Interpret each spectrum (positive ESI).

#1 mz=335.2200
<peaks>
> 81.0700 387 C6H9+
> 95.0854 645 C7H11+
> 105.0698 400 C8H9+
> 107.0867 478
> 109.1011 675 C8H13+
> 121.1026 579
> 133.1012 476 C10H13+
> 147.1168 609 C11H15+ loss of C9H16O4
> 159.1168 486 C12H15+ loss of C8H16O4
> 209.1329 451
> 210.1124 489
> 241.1947 449 C18H25+ loss of C2H6O4
> 253.1950 422 C19H25+ loss of CH6O4
> 259.2048 924 C18H27O+ loss of C2H4O3
> 271.2091 523
> 273.1887 356
> 287.1996 582 C19H27O2+ loss of CH4O2
> 299.1998 476 C20H27O2+ loss of 2 H2O
> 302.1613 538
> 305.2101 999 C19H29O3+ loss of CH2O
> 317.2158 875
> 335.2194 549 precursor
</peaks>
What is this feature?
C20H31O4+; most likely C20H30O4 as [M+H]+. No structure assigned. Confidence 0.78. It comes off at 3.2 min.

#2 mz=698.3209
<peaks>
> 180.1017 198 C10H14NO2+
> 225.1382 112
> 257.1642 57 C16H21N2O+
> 271.1433 81
> 283.1430 238
> 284.1500 133
> 285.1572 72
> 299.1372 40
> 301.1534 231
> 302.1576 49
> 303.1691 87 C17H23N2O3+
> 325.1537 151
> 390.1481 39
> 408.1583 101
> 410.1742 41
> 450.1690 999
> 451.1727 306
> 452.1698 50 C25H26NO7+
> 573.2365 129 C28H37N4O7S+ loss of C7H11NO
> 574.2422 92 C33H36NO8+ loss of C2H12N4S
> 575.2479 43
> 698.3207 180 precursor
</peaks>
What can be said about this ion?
C35H48N5O8S+; most likely C35H47N5O8S as [M+H]+. No structure assigned. Likely class: Tetrapyrroles and derivatives. Confidence 0.85. It comes off at 3.2 min.

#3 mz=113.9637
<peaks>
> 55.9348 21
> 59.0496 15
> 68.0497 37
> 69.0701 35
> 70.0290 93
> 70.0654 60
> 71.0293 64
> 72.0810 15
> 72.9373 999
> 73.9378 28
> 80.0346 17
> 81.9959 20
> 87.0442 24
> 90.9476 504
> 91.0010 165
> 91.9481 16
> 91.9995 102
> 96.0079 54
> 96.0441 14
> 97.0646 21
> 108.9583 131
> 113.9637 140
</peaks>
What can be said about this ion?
Probably not a sample metabolite as such: iron adduct ion, FeC2H4NO+. Confidence 0.97. It comes off at 3.2 min.

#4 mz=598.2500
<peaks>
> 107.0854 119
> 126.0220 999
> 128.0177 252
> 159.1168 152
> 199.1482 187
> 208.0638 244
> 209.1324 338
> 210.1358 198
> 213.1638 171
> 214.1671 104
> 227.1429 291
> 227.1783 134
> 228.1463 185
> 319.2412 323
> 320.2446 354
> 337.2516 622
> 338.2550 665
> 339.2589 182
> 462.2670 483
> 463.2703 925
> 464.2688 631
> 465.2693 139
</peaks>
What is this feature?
Small ions: 159.1168 C12H15+, 107.0854 C8H11+. It comes off at 3.2 min.

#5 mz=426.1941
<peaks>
> 86.0965 206 C5H12N+
> 109.1026 107
> 120.0809 319 C8H10N+
> 121.1015 80 C9H13+
> 125.0964 81 C8H13O+
> 126.0220 246 C2H8NO3S+
> 149.0964 155 C10H13O+
> 163.0754 90 C10H11O2+
> 165.0910 999 C10H13O2+
> 166.0958 99
> 177.0938 162 C8H17O2S+
> 189.0943 81 C9H17O2S+
> 191.1069 99 C12H15O2+
> 203.1069 282 C13H15O2+
> 205.1220 85 C13H17O2+
> 208.0639 79 C7H14NO4S+
> 233.1649 99
> 273.1893 75 C15H29O2S+ loss of C6H3NO4
> 283.1682 184 C19H23O2+ loss of C2H9NO4S
> 301.1798 293 C19H25O3+ loss of C2H7NO3S
> 302.1818 77
> 426.1943 180 precursor
</peaks>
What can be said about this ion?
Best ion formula, uncertain: C21H32NO6S+. Confidence 0.72. It comes off at 3.2 min.

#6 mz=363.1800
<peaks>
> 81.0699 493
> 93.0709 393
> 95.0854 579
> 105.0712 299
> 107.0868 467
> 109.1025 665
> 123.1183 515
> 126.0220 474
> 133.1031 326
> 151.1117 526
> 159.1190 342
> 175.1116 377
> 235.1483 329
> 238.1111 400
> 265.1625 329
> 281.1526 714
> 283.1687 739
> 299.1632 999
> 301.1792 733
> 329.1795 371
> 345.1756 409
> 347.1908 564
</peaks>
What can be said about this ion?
Losses from the precursor: CH2O2 + H2O to 299.1632. Small ions: 95.0854 C7H11+, 93.0709 C7H9+, 81.0699 C6H9+. It comes off at 3.2 min.

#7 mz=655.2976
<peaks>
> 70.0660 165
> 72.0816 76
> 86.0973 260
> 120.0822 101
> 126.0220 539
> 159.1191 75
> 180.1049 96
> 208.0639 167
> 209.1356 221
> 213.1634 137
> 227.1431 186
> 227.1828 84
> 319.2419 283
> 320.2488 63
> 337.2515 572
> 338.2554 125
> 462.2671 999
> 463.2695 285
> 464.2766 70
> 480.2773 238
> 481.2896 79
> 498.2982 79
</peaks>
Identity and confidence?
Small ions: 86.0973 C5H12N+, 72.0816 C4H10N+, 70.0660 C4H8N+. Possible markers: 86.0973 (leucine or isoleucine immonium), 70.0660 (proline immonium). It comes off at 3.2 min.

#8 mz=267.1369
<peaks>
> 81.0699 17
> 95.0854 22
> 105.0698 14
> 107.0491 999 C7H7O+ loss of C11H12O
> 107.0855 21
> 108.0524 87
> 109.1013 19
> 119.0856 15
> 121.0648 85 C8H9O+ loss of C10H10O
> 133.0648 298 C9H9O+ loss of C9H10O
> 134.0682 36
> 135.0805 38
> 145.0648 24
> 147.0804 202 C10H11O+ loss of C8H8O
> 148.0839 23
> 159.0802 172 C11H11O+ loss of C7H8O
> 160.0838 23
> 161.0958 20
> 173.0961 67 C12H13O+ loss of C6H6O
> 187.1118 18
> 211.1117 14
> 267.1373 247 precursor
</peaks>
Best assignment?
C18H19O2+; most likely C18H18O2 as [M+H]+. No structure assigned. Confidence 0.78. It comes off at 3.3 min.
Structure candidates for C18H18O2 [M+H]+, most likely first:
4b,5,6,10b,11,12-hexahydrochrysene-2,8-diol, Oc1ccc2c(c1)CCC1c3ccc(O)cc3CCC21 8%
Oc1ccc2c(c1)CCC1(C2)Cc2ccc(O)cc2C1 5%
Oc1ccc2c(c1)CC1(CC2)Cc2ccc(O)cc2C1 4%
something else 83%

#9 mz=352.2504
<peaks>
> 81.0699 262 C6H9+
> 95.0854 377 C7H11+
> 107.0855 651 C8H11+
> 109.1012 382 C8H13+
> 121.1012 289 C9H13+
> 126.0220 830
> 127.1118 280 C8H15O+
> 147.1169 292 C11H15+
> 153.0910 376 C9H13O2+ loss of C11H21NO2
> 167.1066 999 C10H15O2+ loss of C10H19NO2
> 209.1200 445
> 211.1484 321
> 253.1949 329 C19H25+ loss of CH9NO4
> 259.1365 314
> 259.2052 424 C18H27O+ loss of C2H7NO3
> 271.2095 453
> 287.1997 343 C19H27O2+ loss of CH7NO2
> 289.1843 260
> 299.1989 299 C20H27O2+ loss of 2 H2O + NH3
> 305.2098 729 C19H29O3+ loss of CH5NO
> 306.1773 332
> 317.2160 848
</peaks>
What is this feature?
Composition C20H34NO4+; not identified further. A better scan would help confirm this. Confidence 0.91. It comes off at 3.3 min.

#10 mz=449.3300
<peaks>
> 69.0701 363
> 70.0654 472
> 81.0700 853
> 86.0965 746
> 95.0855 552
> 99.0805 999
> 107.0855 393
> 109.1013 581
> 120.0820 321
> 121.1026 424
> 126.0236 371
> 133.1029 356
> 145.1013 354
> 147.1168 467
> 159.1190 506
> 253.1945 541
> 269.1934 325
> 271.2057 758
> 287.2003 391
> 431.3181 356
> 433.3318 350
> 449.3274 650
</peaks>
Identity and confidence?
Losses from the precursor: H2O to 431.3181. Small ions: 147.1168 C11H15+, 145.1013 C11H13+, 109.1013 C8H13+, 107.0855 C8H11+, 95.0855 C7H11+, 86.0965 C5H12N+, 81.0700 C6H9+, 70.0654 C4H8N+, 69.0701 C5H9+. Possible markers: 86.0965 (leucine or isoleucine immonium), 70.0654 (proline immonium). It comes off at 3.3 min.

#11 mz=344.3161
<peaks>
> 60.0448 242 C2H6NO+
> 69.0706 33 C5H9+
> 72.0809 49 C4H10N+
> 81.0699 54 C6H9+
> 83.0855 37 C6H11+
> 86.0964 48 C5H12N+
> 93.0708 34 C7H9+
> 95.0855 71 C7H11+
> 99.0803 34 C6H11O+
> 107.0866 60 C8H11+
> 109.1023 69
> 119.0859 43 C9H11+
> 121.1012 67 C9H13+
> 126.0219 101
> 137.0598 38
> 177.1273 109 C12H17O+ loss of C8H25NO2
> 188.1672 33
> 219.1375 46
> 253.1592 88
> 281.1530 58
> 299.1633 110
> 344.3154 999 precursor
</peaks>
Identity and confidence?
Best ion formula, uncertain: C20H42NO3+. Confidence 0.70. It comes off at 3.3 min.

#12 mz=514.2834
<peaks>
> 120.0808 90 C8H10N+
> 126.0219 999 C2H8NO3S+
> 133.1012 122 C10H13+
> 159.1165 91 C12H15+
> 175.0867 105
> 199.1482 114 C15H19+
> 208.0637 171 C7H14NO4S+
> 211.1480 103 C16H19+
> 213.1637 115 C16H21+
> 225.1633 104 C17H21+
> 227.1427 114 C16H19O+
> 229.1583 120 C16H21O+
> 243.1738 129 C17H23O+
> 317.2253 103 C24H29+ loss of C2H15NO7S
> 335.2358 341 C24H31O+ loss of C2H13NO6S
> 336.2392 97
> 353.2469 449 C24H33O2+ loss of C2H11NO5S
> 354.2502 136
> 371.2576 97 C24H35O3+ loss of C2H9NO4S
> 478.2619 332 C26H40NO5S+ loss of 2 H2O
> 479.2650 117
> 496.2726 123 C26H42NO6S+ loss of H2O
</peaks>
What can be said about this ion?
Tentatively 7-oxo-taurodeoxycholate, CC(CCC(=O)NCCS(=O)(=O)O)C1CCC2C3C(=O)CC4CC(O)CCC4(C)C3CC(O)C12C (C26H43NO7S, [M+H]+). Likely class: Steroids and steroid derivatives. Confidence 0.51. It comes off at 3.3 min.
Structure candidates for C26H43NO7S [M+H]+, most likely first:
7-oxo-taurodeoxycholate, CC(CCC(=O)NCCS(=O)(=O)O)C1CCC2C3C(=O)CC4CC(O)CCC4(C)C3CC(O)C12C 51%
something else 49%

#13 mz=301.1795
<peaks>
> 59.0495 218 C3H7O+
> 113.0597 84 C6H9O2+ loss of C13H16O
> 124.0758 233
> 131.0856 203 C10H11+ loss of C9H14O3
> 133.1012 82 C10H13+ loss of C9H12O3
> 143.0856 119 C11H11+ loss of C8H14O3
> 157.1012 140 C12H13+ loss of C7H12O3
> 171.1166 126 C13H15+ loss of C6H10O3
> 180.1018 999
> 183.1169 468 C14H15+ loss of C5H10O3
> 184.1232 82
> 185.1324 108 C14H17+ loss of C5H8O3
> 199.1481 103 C15H19+ loss of C4H6O3
> 201.1275 94 C14H17O+ loss of C5H8O2
> 215.1429 133 C15H19O+ loss of C4H6O2
> 237.1636 96 C18H21+ loss of CH2O2 + H2O
> 239.1792 93 C18H23+ loss of CH2O3
> 255.1778 153
> 265.1581 97 C19H21O+ loss of 2 H2O
> 283.1682 551 C19H23O2+ loss of H2O
> 284.1714 119
> 301.1837 162
</peaks>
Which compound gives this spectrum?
Composition C19H25O3+; not identified further. Confidence 0.97. It comes off at 3.3 min.

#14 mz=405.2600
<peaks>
> 81.0700 572 C6H9+
> 93.0708 390 C7H9+
> 95.0855 576 C7H11+
> 105.0699 514 C8H9+
> 107.0855 562 C8H11+
> 109.1012 400 C8H13+
> 119.0855 471 C9H11+
> 121.1012 453 C9H13+
> 133.1013 530 C10H13+
> 135.1169 433 C10H15+
> 145.1013 591 C11H13+
> 147.1169 550 C11H15+
> 157.1010 505 C12H13+
> 159.1189 642
> 169.0882 839
> 179.1066 592 C11H15O2+
> 253.1986 397
> 351.2314 999 C24H31O2+ loss of 3 H2O
> 353.2466 928
> 369.2424 668 C24H33O3+ loss of 2 H2O
> 371.2581 632
> 389.2676 618
</peaks>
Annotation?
C24H37O5+; most likely C24H36O5 as [M+H]+. No structure assigned. Likely class: Steroids and steroid derivatives. A better scan would help confirm this. Confidence 0.71. It comes off at 3.3 min.
Structure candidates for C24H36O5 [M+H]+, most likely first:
7beta-hydroxy-3,12-dioxo-5beta-cholan-24-oate, CC(CCC(=O)O)C1CCC2C3C(O)CC4CC(=O)CCC4(C)C3CC(=O)C12C 9%
3alpha,12alpha-Dihydroxy-6-oxo-5beta-chol-7-en-24-oic Acid, CC(CCC(=O)O)C1CCC2C3=CC(=O)C4CC(O)CCC4(C)C3CC(O)C21C 3%
something else 88%

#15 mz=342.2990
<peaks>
> 70.0659 9 C4H8N+
> 81.0701 15 C6H9+
> 83.0863 9 C6H11+
> 86.0973 20 C5H12N+
> 95.0864 15 C7H11+
> 107.0868 11
> 121.1026 10
> 124.0758 24 C7H10NO+
> 125.0851 22
> 126.0238 10
> 126.0915 19 C7H12NO+
> 136.0777 10
> 147.1186 10
> 164.0705 17
> 170.1567 9
> 177.1275 17 C12H17O+ loss of C8H23NO2
> 188.1644 35 C10H22NO2+ loss of C10H18O
> 200.2041 30
> 219.1411 10
> 293.1158 9
> 323.1220 14
> 342.2999 999 precursor
</peaks>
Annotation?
Best ion formula, uncertain: C20H40NO3+. Confidence 0.78. It comes off at 3.3 min.

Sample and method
Organism: Mus musculus
Mass spectrometer: Q Exactive
Preparation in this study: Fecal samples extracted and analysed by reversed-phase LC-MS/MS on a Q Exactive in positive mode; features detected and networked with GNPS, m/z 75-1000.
Genotype: Ldlr knockout
Time: age 13.5 weeks
Material: feces
Health: obstructive sleep apnea model
Treatment: intermittent hypoxia and hypercapnia
Method: RPLC positive mode Q Exactive
Medium: high-fat diet
Dataset: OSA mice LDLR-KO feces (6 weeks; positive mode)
